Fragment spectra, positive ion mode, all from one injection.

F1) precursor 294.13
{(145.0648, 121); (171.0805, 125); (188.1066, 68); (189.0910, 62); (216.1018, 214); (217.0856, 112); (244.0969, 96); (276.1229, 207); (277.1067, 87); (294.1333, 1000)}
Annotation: No confident match or formula. RT = 1.7 min

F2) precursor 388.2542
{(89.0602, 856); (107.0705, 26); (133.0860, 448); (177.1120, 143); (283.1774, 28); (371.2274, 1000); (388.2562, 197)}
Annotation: Small ions: 133.0860 C6H13O3+, 89.0602 C4H9O2+. RT = 2.0 min

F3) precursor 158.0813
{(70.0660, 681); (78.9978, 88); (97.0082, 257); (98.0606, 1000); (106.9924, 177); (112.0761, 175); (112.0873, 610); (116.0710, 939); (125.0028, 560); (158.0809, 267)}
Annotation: Small ions: 116.0710 C5H10NO2+, 112.0873 C5H10N3+, 112.0761 C6H10NO+, 98.0606 C5H8NO+. RT = 0.3 min

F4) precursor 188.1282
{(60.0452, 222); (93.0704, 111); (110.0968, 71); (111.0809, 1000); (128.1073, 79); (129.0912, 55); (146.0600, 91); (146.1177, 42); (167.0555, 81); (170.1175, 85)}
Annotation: Small ions: 170.1175 C9H16NO2+, 129.0912 C7H13O2+, 128.1073 C7H14NO+, 111.0809 C7H11O+, 110.0968 C7H12N+. RT = 0.9 min

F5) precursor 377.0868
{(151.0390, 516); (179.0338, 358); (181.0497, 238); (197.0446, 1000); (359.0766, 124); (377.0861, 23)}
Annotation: Small ions: 151.0390 C8H7O3+. RT = 1.3 min

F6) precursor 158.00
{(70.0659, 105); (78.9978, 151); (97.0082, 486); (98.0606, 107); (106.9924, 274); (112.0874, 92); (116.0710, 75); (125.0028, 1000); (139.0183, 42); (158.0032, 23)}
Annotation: Unknown. RT = 0.2 min

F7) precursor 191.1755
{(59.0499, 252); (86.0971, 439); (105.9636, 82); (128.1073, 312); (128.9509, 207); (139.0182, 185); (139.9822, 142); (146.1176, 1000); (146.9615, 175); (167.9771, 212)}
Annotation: Small ions: 146.1176 C7H16NO2+, 86.0971 C5H12N+. RT = 0.8 min

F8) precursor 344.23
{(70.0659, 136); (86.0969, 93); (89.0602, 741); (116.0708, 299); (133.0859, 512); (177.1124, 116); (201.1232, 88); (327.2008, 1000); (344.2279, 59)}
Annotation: Small ions: 133.0859 C6H13O3+, 116.0708 C5H10NO2+, 89.0602 C4H9O2+, 86.0969 C5H12N+. RT = 1.9 min

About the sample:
Species: Epicoccum nigrum
Mass spectrometer: Q Exactive Plus
Preparation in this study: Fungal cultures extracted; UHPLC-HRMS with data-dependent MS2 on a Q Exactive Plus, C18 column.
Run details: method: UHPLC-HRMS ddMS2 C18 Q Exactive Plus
Study: environmental fungi dataset 01
Tags: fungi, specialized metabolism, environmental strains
